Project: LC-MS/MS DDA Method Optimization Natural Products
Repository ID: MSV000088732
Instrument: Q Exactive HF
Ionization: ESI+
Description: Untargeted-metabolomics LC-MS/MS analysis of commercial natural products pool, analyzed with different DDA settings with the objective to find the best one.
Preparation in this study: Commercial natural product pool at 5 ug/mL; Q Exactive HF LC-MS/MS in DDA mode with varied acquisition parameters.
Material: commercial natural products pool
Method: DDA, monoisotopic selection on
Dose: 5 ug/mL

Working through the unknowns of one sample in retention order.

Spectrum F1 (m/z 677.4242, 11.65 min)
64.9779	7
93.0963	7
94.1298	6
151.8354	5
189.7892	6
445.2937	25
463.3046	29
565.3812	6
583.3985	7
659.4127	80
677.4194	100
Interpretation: Candidate ion formulas, none certain: C36H62NaO10+ 0.73. The first would be C36H62O10 as [M+Na]+. Assuming C36H62NaO10+: fragments: 659.4127 C36H60NaO9+, 463.3046 C25H44NaO6+, 445.2937 C25H42NaO5+.

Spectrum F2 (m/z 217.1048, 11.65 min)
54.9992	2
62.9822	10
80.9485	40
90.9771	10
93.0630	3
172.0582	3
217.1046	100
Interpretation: Reads as inorganic or metal-containing ion. This scan alone may not settle the call. Confidence 0.78.

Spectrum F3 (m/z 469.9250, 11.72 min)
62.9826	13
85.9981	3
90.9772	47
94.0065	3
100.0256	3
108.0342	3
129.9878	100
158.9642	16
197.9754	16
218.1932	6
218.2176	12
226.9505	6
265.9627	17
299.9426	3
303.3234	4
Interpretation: Reads as inorganic or metal-containing ion. Confidence 0.80.

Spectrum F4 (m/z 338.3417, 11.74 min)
55.0550	37 = C4H7+
57.0706	71 = C4H9+
67.0549	23 = C5H7+
69.0705	98 = C5H9+
71.0862	53 = C5H11+
81.0705	49 = C6H9+
83.0861	100 = C6H11+
85.1018	27 = C6H13+
86.0606	16 = C4H8NO+
93.0704	21 = C7H9+
95.0860	51 = C7H11+
97.0653	22 = C6H9O+
97.1016	89 = C7H13+
100.0761	28 = C5H10NO+
107.0860	23 = C8H11+
109.1016	31 = C8H13+
111.0808	25 = C7H11O+
111.1172	35 = C8H15+
114.0917	30 = C6H12NO+
121.1015	33 = C9H13+
123.1171	17 = C9H15+
125.0964	16 = C8H13O+
128.1073	16 = C7H14NO+
135.1170	36 = C10H15+
149.1327	23 = C11H17+ (C11H27NO lost)
303.3053	25 = C22H39+ (H2O + NH3 lost)
321.3149	21 = C22H41O+ (NH3 lost)
338.3419	40 = precursor
Interpretation: Ion C22H44NO+, likely [M+H]+ of C22H43NO; structure open. Confidence 0.94.

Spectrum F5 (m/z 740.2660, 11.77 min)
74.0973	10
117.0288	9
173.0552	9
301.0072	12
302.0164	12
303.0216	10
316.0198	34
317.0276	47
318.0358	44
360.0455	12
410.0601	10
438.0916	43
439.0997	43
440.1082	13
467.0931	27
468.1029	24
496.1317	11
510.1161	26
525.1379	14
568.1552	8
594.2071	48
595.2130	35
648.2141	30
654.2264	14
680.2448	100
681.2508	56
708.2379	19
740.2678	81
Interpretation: Precursor loses C2H4O2 to 680.2448, C6H10O4 to 594.2071.

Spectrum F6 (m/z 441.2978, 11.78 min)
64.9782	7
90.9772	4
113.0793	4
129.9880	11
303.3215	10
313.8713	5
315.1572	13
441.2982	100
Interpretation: The ion is C26H42NaO4+. This scan alone may not settle the call.

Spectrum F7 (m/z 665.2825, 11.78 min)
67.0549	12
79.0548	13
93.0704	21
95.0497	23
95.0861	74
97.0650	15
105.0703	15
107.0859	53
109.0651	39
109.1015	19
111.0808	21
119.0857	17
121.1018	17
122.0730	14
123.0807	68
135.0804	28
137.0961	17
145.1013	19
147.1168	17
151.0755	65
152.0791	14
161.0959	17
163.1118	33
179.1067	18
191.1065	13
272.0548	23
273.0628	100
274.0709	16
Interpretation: Low-mass fragments fit 163.1118 C11H15O+, 161.0959 C11H13O+, 151.0755 C9H11O2+, 147.1168 C11H15+, 145.1013 C11H13+, 137.0961 C9H13O+, 135.0804 C9H11O+, 123.0807 C8H11O+, 121.1018 C9H13+, 119.0857 C9H11+, 111.0808 C7H11O+, 109.1015 C8H13+, 109.0651 C7H9O+, 107.0859 C8H11+, 105.0703 C8H9+, 97.0650 C6H9O+, 95.0861 C7H11+, 95.0497 C6H7O+, 93.0704 C7H9+, 79.0548 C6H7+.

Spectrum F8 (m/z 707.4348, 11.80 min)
176.8497	1
176.8690	1
211.0940	2
251.1267	1
269.1371	1
363.2159	1
405.2609	1
443.2766	4 = C25H40NaO5+
461.2873	23 = C25H42NaO6+
463.2646	1
479.2981	20 = C25H44NaO7+
483.3085	2 = C28H44NaO5+
491.2964	1
501.3183	7 = C28H46NaO6+
541.3517	2
559.3599	1
577.3775	2
595.3982	5
613.4078	5 = C35H58NaO7+ (C2H6O4 lost)
631.4152	2
671.4135	4
675.4112	1
689.4235	48 = C37H62NaO10+ (H2O lost)
707.4338	100 = precursor
Interpretation: Ion C37H64NaO11+, likely [M+Na]+ of C37H64O11; structure open. Confidence 1.00.
Possible structures for C37H64O11 [M+Na]+ (probability): 0.24 CCC(C(=O)O)C(OC)C(C)C1OC2(CCC(C)(C3CCC(CC)(C4OC(C5OC(O)(CO)C(C)CC5C)CC4C)O3)O2)CC(O)C1C | 0.06 CCC1(C2OC(C3OC(O)(CO)C(C)CC3C)CC2C)CCC(C2(C)CCC3(CC(O)C(C)C(C(C)C(CCCC(=O)O)OC)O3)O2)O1 | 0.06 CCC1(C2OC(C3OC(O)(CO)C(C)CC3C)CC2C)CCC(C2(C)CCC3(CC(O)C(C)C(C(C)C(OC)C(C)C(=O)OC)O3)O2)O1 | 0.05 CCC1(C2CCC(CC)(C3OC(C4OC(O)(CO)C(C)CC4C)CC3C)O2)CCC2(CC(O)C(C)C(C(C)C(OC)C(C)C(=O)O)O2)O1 | 0.04 Kijimicin, CCC(O)C1(C)CC(C)C(O)(C2CC(C)C(C3(C)CCC(C4CCC5(O4)OC(C(C)C(OC)C(C)C(=O)O)C(C)C(OC)C5C)O3)O2)O1 | 0.55 not listed

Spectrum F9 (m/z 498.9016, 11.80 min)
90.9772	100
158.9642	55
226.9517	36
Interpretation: Probably not a sample metabolite as such: salt cluster ion, C7H3O10F6Na6+. Confidence 0.96.

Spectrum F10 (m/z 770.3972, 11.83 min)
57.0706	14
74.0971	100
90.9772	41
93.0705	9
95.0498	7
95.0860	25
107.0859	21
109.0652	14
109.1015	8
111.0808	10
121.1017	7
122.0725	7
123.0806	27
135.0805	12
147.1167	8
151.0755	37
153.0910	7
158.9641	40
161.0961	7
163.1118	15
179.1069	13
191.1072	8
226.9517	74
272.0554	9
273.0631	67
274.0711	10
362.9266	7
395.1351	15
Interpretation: Low-mass fragments fit 163.1118 C11H15O+, 151.0755 C9H11O2+, 147.1167 C11H15+, 135.0805 C9H11O+, 123.0806 C8H11O+, 121.1017 C9H13+, 111.0808 C7H11O+, 109.1015 C8H13+, 109.0652 C7H9O+, 107.0859 C8H11+, 95.0860 C7H11+.

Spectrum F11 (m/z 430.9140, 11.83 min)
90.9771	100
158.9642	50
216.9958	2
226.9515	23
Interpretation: Probably not a sample metabolite as such: salt cluster ion, C6H6O12Na7+. Confidence 0.84.

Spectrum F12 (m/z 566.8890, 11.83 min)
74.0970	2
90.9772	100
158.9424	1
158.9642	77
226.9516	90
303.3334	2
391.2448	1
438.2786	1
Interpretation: Reads as inorganic or metal-containing ion. Confidence 0.80.

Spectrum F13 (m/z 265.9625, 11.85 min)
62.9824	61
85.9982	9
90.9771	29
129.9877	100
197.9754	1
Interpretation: Reads as inorganic or metal-containing ion. Confidence 0.80.

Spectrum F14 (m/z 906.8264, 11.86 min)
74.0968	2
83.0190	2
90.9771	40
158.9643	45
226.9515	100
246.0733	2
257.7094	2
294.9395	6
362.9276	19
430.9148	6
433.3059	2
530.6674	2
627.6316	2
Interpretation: Probably not a sample metabolite as such: salt cluster ion, C13H13O26Na14+. This scan alone may not settle the call. Confidence 0.88.

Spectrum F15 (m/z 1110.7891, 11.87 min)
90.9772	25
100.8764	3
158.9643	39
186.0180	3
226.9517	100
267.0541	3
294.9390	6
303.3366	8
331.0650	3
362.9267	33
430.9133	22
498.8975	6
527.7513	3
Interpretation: Probably not a sample metabolite as such: salt cluster ion, C16H12O28F6Na15+. Confidence 0.89.

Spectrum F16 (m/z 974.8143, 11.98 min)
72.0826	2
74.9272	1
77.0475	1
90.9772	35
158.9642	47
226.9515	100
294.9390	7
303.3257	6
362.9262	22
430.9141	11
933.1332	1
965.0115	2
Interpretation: Probably not a sample metabolite as such: salt cluster ion, C14H10O24F6Na13+. Confidence 0.88.

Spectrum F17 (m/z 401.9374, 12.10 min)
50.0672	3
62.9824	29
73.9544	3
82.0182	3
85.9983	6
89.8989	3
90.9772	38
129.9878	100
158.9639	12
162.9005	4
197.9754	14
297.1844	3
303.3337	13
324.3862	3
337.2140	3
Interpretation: Reads as inorganic or metal-containing ion. Confidence 0.80.

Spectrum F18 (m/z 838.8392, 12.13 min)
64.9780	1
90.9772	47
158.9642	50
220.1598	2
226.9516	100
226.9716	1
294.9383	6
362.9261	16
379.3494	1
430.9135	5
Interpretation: Probably not a sample metabolite as such: salt cluster ion, C12H8O20F6Na11+. This scan alone may not settle the call. Confidence 0.88.

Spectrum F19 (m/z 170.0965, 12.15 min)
57.0455	3
63.9758	2
79.8802	2
92.0500	12 = C6H6N+ (C6H6 lost)
93.0578	10 = C6H7N+•
114.1281	9
170.0965	100 = precursor
Interpretation: The ion is C12H12N+. This scan alone may not settle the call. Confidence 0.98.
